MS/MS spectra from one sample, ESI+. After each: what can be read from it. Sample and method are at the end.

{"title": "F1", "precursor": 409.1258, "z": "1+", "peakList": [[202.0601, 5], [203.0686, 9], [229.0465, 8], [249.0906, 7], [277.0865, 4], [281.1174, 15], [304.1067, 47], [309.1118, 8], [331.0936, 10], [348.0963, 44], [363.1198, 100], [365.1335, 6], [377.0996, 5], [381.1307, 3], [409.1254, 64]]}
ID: Ion formula probably C21H22NaO7+. Another ion of the same compound would help confirm this. (p = 0.80). Observed at 5.2 min.
Peaks:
409.1254 C21H22NaO7+ (precursor)
377.0996 C20H18NaO6+
363.1198 C20H20NaO5+
348.0963 C19H17NaO5+•
331.0936 C19H16NaO4+
309.1118 C19H17O4+
304.1067 C18H17NaO3+•
281.1174 C18H17O3+
277.0865 C18H13O3+
249.0906 C17H13O2+
229.0465 C11H10NaO4+
203.0686 C10H12NaO3+

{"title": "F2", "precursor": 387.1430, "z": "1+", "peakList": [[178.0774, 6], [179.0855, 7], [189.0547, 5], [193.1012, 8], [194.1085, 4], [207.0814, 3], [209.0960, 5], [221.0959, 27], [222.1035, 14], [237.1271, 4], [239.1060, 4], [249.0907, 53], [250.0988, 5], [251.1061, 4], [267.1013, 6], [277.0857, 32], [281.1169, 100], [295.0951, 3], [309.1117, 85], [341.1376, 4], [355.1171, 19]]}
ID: Likely formula C21H22O7 ([M+H]+, ion C21H23O7+). (p = 0.77). Observed at 5.2 min.
Ranked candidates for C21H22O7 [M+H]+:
C=C1C(=O)C23CC1(OC)CCC2C12C=CC(=O)C(C)(C(=O)O1)C2C3C(=O)OC 0.32
none of these 0.68
Peaks:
355.1171 C20H19O6+
309.1117 C19H17O4+
281.1169 C18H17O3+
277.0857 C18H13O3+
267.1013 C17H15O3+
249.0907 C17H13O2+
222.1035 C16H14O+•
221.0959 C16H13O+
209.0960 C15H13O+
193.1012 C15H13+
189.0547 C11H9O3+
179.0855 C14H11+

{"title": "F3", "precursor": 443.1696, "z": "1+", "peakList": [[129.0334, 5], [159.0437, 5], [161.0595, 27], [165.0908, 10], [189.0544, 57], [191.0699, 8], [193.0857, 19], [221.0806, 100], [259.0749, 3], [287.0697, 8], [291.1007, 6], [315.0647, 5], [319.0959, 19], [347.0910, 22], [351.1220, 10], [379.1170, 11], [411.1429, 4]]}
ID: Ion formula probably C24H27O8+. (p = 0.66). Observed at 5.3 min.
Peaks:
379.1170 C22H19O6+
351.1220 C21H19O5+
347.0910 C21H15O5+
221.0806 C12H13O4+
193.0857 C11H13O3+
191.0699 C11H11O3+
189.0544 C11H9O3+
165.0908 C10H13O2+
161.0595 C10H9O2+
159.0437 C10H7O2+
129.0334 C9H5O+

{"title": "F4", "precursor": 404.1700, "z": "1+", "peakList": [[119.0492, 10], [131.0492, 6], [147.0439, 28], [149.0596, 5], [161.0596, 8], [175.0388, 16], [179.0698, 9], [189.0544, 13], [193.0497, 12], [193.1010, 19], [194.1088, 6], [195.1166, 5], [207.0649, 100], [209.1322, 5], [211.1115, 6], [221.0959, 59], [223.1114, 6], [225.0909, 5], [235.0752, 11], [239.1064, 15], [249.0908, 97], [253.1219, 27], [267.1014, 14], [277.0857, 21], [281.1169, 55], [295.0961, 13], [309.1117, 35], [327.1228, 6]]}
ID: Likely formula C21H22O7 ([M+NH4]+, ion C21H26NO7+). (p = 0.78). Observed at 5.3 min.
Peaks:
327.1228 C19H19O5+
309.1117 C19H17O4+
295.0961 C18H15O4+
281.1169 C18H17O3+
277.0857 C18H13O3+
267.1014 C17H15O3+
253.1219 C17H17O2+
239.1064 C16H15O2+
225.0909 C15H13O2+
223.1114 C16H15O+
221.0959 C16H13O+
211.1115 C15H15O+
209.1322 C16H17+
207.0649 C11H11O4+
195.1166 C15H15+
193.1010 C15H13+
193.0497 C10H9O4+
189.0544 C11H9O3+
179.0698 C10H11O3+
175.0388 C10H7O3+
161.0596 C10H9O2+
149.0596 C9H9O2+
147.0439 C9H7O2+
131.0492 C9H7O+
119.0492 C8H7O+

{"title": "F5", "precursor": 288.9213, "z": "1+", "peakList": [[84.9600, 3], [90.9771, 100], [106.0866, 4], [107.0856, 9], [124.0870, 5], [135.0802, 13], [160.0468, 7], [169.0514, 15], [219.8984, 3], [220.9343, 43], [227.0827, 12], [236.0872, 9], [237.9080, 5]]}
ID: Likely inorganic or metal-containing ion. (p = 0.80). Observed at 5.3 min.

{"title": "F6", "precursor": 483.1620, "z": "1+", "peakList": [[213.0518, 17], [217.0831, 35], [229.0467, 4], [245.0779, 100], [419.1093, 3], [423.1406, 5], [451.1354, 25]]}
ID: Ion formula probably C24H28NaO9+. (p = 0.62). Observed at 5.3 min.
Ranked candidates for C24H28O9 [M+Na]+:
COC(=O)C=CC1=CC2C(=O)C(OC)(OC)C1C(C(=O)OC)C2c1ccc(OC)c(OC)c1 0.36
none of these 0.64
Peaks:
423.1406 C22H24NaO7+
245.0779 C12H14NaO4+
217.0831 C11H14NaO3+
213.0518 C11H10NaO3+

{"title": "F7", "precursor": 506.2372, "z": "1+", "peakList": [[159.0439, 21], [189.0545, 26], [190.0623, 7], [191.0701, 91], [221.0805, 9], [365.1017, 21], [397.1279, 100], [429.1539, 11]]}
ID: Likely formula C26H32O9 ([M+NH4]+, ion C26H36NO9+). (p = 0.72). Observed at 5.4 min.
Peaks:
429.1539 C23H25O8+
221.0805 C12H13O4+
191.0701 C11H11O3+
189.0545 C11H9O3+
159.0439 C10H7O2+

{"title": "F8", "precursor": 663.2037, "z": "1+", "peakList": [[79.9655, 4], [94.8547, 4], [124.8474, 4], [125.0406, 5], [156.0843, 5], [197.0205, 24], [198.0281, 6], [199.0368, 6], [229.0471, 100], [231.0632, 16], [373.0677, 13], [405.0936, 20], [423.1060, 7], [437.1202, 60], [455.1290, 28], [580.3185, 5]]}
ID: Likely formula C33H36O13 ([M+Na]+, ion C33H36NaO13+). (p = 0.74). Observed at 5.4 min.
Peaks:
437.1202 C22H22NaO8+
423.1060 C21H20NaO8+
373.0677 C20H14NaO6+
231.0632 C11H12NaO4+
229.0471 C11H10NaO4+
199.0368 C10H8NaO3+
197.0205 C10H6NaO3+

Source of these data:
Source: Stachytarpheta cayennensis
Instrument: Q Exactive
Material: plant
Method: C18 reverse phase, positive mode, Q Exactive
Latitude and longitude as deposited: 21.59 N, 157.96 W
Extract: methanol-water (4:1)
Data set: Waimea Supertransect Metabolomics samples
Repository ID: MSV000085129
